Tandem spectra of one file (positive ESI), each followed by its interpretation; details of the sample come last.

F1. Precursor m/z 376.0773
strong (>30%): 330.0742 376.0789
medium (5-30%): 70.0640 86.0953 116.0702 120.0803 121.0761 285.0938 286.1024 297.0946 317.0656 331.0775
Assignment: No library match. No confident formula. Low-mass fragments fit 121.0761 C7H9N2+, 120.0803 C8H10N+, 116.0702 C5H10NO2+. It comes off at 6.8 min.

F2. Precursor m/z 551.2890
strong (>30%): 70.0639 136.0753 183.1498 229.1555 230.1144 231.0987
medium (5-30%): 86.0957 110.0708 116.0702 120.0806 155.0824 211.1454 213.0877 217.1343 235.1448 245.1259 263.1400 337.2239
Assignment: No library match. No confident formula. Low-mass fragments fit 120.0806 C8H10N+, 116.0702 C5H10NO2+, 110.0708 C5H8N3+. It comes off at 6.3 min.

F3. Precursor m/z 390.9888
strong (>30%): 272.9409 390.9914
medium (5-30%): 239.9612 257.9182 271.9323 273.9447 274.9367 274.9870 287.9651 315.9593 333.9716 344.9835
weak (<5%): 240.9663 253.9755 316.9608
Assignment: Likely inorganic or metal-containing ion. (p = 0.80). It comes off at 8.7 min.

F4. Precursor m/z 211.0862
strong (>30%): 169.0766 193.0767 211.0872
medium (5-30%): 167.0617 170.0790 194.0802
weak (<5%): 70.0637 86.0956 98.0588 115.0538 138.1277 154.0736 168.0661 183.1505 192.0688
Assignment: Tentatively 1-acetyl beta carboline, CC(=O)c1nccc2c1[nH]c1ccccc12 (C13H10N2O, [M+H]+). This spectrum alone may not be enough to confirm it. (p = 0.64). It comes off at 7.5 min.
Possible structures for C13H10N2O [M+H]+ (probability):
- 1-acetyl beta carboline, CC(=O)c1nccc2c1[nH]c1ccccc12 64%
- something else 36%
Peaks:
- m/z 115.0538 C9H7+ (C4H4N2O lost)
- m/z 169.0766 C11H9N2+ (C2H2O lost)
- m/z 193.0767 C13H9N2+ (H2O lost)
- m/z 211.0872 C13H11N2O+ (precursor)

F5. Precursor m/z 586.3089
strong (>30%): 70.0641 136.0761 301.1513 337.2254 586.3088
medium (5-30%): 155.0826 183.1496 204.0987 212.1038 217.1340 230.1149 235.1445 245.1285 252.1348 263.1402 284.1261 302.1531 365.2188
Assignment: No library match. No confident formula. Low-mass fragments fit 136.0761 C8H10NO+. It comes off at 6.1 min.

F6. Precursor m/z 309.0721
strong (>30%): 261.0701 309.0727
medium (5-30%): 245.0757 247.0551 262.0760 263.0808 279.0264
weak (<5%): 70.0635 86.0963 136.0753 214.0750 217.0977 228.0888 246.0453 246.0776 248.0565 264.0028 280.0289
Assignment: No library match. No confident formula. Precursor loses CH4S to 261.0701. Low-mass fragments fit 86.0963 C5H12N+. It comes off at 6.3 min.

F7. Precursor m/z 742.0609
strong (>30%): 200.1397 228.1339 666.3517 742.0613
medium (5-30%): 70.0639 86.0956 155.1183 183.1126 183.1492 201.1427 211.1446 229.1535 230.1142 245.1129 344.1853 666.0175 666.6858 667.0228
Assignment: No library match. No confident formula. Low-mass fragments fit 155.1183 C8H15N2O+. It comes off at 7.8 min.

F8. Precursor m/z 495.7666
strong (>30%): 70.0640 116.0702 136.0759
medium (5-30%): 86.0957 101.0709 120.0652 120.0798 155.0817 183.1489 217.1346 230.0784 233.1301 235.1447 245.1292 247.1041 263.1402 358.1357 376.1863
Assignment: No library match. No confident formula. Low-mass fragments fit 155.0817 C7H11N2O2+, 136.0759 C8H10NO+, 120.0652 C4H10NO3+, 116.0702 C5H10NO2+, 101.0709 C4H9N2O+. It comes off at 6.0 min.

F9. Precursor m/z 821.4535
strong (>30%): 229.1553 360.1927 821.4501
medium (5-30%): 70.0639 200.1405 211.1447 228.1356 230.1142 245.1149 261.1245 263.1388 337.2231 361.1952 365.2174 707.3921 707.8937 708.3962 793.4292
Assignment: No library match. No confident formula. It comes off at 7.3 min.

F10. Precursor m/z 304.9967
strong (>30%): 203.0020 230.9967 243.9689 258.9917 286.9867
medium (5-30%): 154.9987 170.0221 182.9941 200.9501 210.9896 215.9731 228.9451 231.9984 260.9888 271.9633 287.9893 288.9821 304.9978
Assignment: Best ion formula, uncertain: C11H13O4S3+. (p = 0.59). It comes off at 8.1 min.
Possible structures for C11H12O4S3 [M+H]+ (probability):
- CSC1=C(CC(=O)O)C(=O)C(SC)=C(SC)C1=O (in silico) 12%
- something else 88%
Peaks:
- m/z 154.9987 C7H7S2+ (C4H6O4S lost)
- m/z 170.0221 C8H10S2+•
- m/z 182.9941 C8H7OS2+ (C3H6O3S lost)
- m/z 200.9501 C7H5OS3+ (C4H8O3 lost)
- m/z 203.0020 C8H11S3+ (C3H2O4 lost)
- m/z 215.9731 C8H8OS3+•
- m/z 228.9451 C8H5O2S3+ (C3H8O2 lost)
- m/z 230.9967 C9H11OS3+ (C2H2O3 lost)
- m/z 243.9689 C9H8O2S3+•
- m/z 258.9917 C10H11O2S3+ (CH2O2 lost)
- m/z 271.9633 C10H8O3S3+•
- m/z 286.9867 C11H11O3S3+ (H2O lost)
- m/z 304.9978 C11H13O4S3+ (precursor)

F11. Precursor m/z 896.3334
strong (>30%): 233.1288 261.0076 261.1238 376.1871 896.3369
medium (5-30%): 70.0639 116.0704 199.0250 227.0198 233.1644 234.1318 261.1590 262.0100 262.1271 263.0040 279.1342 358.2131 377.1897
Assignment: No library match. No confident formula. Low-mass fragments fit 116.0704 C5H10NO2+. It comes off at 8.3 min.

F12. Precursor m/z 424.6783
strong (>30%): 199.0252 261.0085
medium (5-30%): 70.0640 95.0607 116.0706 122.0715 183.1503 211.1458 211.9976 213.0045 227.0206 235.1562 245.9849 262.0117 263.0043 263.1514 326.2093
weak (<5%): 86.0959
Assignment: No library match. No confident formula. Low-mass fragments fit 122.0715 C6H8N3+, 116.0706 C5H10NO2+, 95.0607 C5H7N2+. It comes off at 8.6 min.

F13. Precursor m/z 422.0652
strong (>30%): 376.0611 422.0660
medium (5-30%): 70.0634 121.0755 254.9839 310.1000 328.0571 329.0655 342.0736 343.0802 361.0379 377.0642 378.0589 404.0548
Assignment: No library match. No confident formula. Precursor loses H2O to 404.0548, CH2O2 to 376.0611. Low-mass fragments fit 121.0755 C7H9N2+. It comes off at 8.4 min.

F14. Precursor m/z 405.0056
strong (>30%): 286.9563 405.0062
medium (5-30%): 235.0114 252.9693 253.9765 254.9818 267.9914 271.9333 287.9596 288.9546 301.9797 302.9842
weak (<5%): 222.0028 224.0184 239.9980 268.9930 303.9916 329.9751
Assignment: Likely inorganic or metal-containing ion. (p = 0.80). It comes off at 8.4 min.

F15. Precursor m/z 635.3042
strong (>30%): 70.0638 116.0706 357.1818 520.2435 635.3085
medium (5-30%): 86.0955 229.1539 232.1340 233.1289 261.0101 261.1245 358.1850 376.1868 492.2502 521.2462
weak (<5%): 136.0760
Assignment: C34H43N4O8+; most likely C34H42N4O8 as [M+H]+. No structure assigned. (p = 0.75). It comes off at 8.8 min.
Peaks:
- m/z 86.0955 C5H12N+
- m/z 116.0706 C5H10NO2+
- m/z 136.0760 C8H10NO+
- m/z 229.1539 C11H21N2O3+
- m/z 232.1340 C14H18NO2+
- m/z 233.1289 C13H17N2O2+
- m/z 261.0101 C6H5N4O8+
- m/z 357.1818 C20H25N2O4+
- m/z 376.1868 C19H26N3O5+
- m/z 492.2502 C28H34N3O5+ (C6H9NO3 lost)
- m/z 520.2435 C29H34N3O6+ (C5H9NO2 lost)
- m/z 635.3085 C34H43N4O8+ (precursor)

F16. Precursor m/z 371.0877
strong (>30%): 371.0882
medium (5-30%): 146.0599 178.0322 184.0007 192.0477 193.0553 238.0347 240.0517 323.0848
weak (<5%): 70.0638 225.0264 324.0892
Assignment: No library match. Formula candidates: C19H19N2O2S2+, score 0.68. The first would be C19H18N2O2S2 as [M+H]+. If C19H19N2O2S2+: assigned ions: 323.0848 C18H15N2O2S+, 240.0517 C11H14NOS2+, 238.0347 C11H12NOS2+, 192.0477 C10H10NOS+, 178.0322 C9H8NOS+, 146.0599 C9H8NO+. Precursor loses CH4S to 323.0848. It comes off at 7.6 min.

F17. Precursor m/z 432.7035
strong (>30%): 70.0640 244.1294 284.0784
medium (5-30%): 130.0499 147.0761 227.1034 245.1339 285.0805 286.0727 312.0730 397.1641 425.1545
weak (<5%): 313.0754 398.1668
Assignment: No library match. No confident formula. Low-mass fragments fit 147.0761 C5H11N2O3+, 130.0499 C5H8NO3+. It comes off at 8.3 min.

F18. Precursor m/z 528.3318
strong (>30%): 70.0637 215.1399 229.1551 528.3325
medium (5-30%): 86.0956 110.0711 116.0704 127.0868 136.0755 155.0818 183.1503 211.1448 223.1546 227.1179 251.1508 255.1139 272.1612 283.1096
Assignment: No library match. No confident formula. Low-mass fragments fit 155.0818 C7H11N2O2+, 136.0755 C8H10NO+, 127.0868 C6H11N2O+, 116.0704 C5H10NO2+, 110.0711 C5H8N3+. It comes off at 6.8 min.

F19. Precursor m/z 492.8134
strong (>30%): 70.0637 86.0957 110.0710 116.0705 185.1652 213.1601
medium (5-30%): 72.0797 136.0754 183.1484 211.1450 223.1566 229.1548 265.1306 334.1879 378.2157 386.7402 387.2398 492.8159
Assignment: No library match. No confident formula. Low-mass fragments fit 136.0754 C8H10NO+, 116.0705 C5H10NO2+, 110.0710 C5H8N3+. It comes off at 6.3 min.

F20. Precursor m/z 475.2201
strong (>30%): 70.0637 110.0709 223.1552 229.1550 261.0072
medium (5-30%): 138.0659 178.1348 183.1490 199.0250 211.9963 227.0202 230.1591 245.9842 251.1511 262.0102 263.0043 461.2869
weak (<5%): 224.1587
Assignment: Best ion formula, uncertain: C20H35N4O7S+. This spectrum alone may not be enough to confirm it. (p = 0.51). It comes off at 8.1 min.
Peaks:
- m/z 110.0709 C5H8N3+
- m/z 138.0659 C6H8N3O+
- m/z 178.1348 C10H16N3+
- m/z 183.1490 C10H19N2O+
- m/z 211.9963 C3H6N3O6S+
- m/z 223.1552 C11H19N4O+
- m/z 229.1550 C11H21N2O3+
- m/z 251.1511 C12H19N4O2+

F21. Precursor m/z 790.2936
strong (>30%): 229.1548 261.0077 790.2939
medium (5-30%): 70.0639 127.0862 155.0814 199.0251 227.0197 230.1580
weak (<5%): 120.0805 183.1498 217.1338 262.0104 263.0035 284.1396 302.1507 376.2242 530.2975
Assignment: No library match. No confident formula. Low-mass fragments fit 155.0814 C7H11N2O2+, 127.0862 C6H11N2O+. It comes off at 8.0 min.

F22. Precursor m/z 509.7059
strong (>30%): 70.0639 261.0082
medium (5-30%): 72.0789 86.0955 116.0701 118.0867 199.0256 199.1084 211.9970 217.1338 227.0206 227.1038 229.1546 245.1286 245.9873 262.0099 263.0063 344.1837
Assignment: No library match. No confident formula. Low-mass fragments fit 118.0867 C5H12NO2+, 116.0701 C5H10NO2+. It comes off at 7.5 min.

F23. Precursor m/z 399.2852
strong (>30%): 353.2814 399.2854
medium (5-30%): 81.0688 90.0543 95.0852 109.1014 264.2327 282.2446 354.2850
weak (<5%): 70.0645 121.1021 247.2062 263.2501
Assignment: C21H39N2O5+; most likely C21H38N2O5 as [M+H]+. No structure assigned. Likely class: Carboxylic acids and derivatives. (p = 0.77). It comes off at 7.3 min.
Peaks:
- m/z 70.0645 C4H8N+
- m/z 90.0543 C3H8NO2+
- m/z 95.0852 C7H11+
- m/z 109.1014 C8H13+
- m/z 121.1021 C9H13+
- m/z 247.2062 C17H27O+ (C4H12N2O4 lost)
- m/z 264.2327 C17H30NO+ (C4H9NO4 lost)
- m/z 399.2854 C21H39N2O5+ (precursor)

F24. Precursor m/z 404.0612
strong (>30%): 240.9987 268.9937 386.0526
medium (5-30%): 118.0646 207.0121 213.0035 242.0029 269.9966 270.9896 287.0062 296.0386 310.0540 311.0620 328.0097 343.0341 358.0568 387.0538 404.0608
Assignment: Best ion formula, uncertain: C19H18NO5S2+. (p = 0.66). It comes off at 7.6 min.
Peaks:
- m/z 118.0646 C8H8N+
- m/z 207.0121 C10H7O3S+ (C9H11NO2S lost)
- m/z 213.0035 C9H9O2S2+ (C10H9NO3 lost)
- m/z 240.9987 C10H9O3S2+ (C9H9NO2 lost)
- m/z 268.9937 C11H9O4S2+ (C8H9NO lost)
- m/z 296.0386 C16H10NO3S+ (C3H8O2S lost)
- m/z 310.0540 C17H12NO3S+ (C2H6O2S lost)
- m/z 328.0097 C16H10NO3S2+ (C3H8O2 lost)
- m/z 358.0568 C18H16NO3S2+ (CH2O2 lost)
- m/z 386.0526 C19H16NO4S2+ (H2O lost)
- m/z 404.0608 C19H18NO5S2+ (precursor)

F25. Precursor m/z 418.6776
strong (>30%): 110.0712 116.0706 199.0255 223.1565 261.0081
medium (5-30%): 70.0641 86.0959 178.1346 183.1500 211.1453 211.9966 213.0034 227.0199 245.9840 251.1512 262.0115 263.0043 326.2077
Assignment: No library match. No confident formula. Low-mass fragments fit 116.0706 C5H10NO2+, 110.0712 C5H8N3+, 86.0959 C5H12N+. It comes off at 7.2 min.

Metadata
Organism or sample type: Burkholderia
Acquired on: impact
Preparation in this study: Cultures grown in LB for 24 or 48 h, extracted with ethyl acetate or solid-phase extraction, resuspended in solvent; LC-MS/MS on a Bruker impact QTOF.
This injection: medium: LB; time: 24 h; strain: Burkholderia cenocepacia J2315; extract: solid-phase extraction
Dataset: Burkholderia trimethoprim LB
Tags: Burkholderia, Trimethoprim
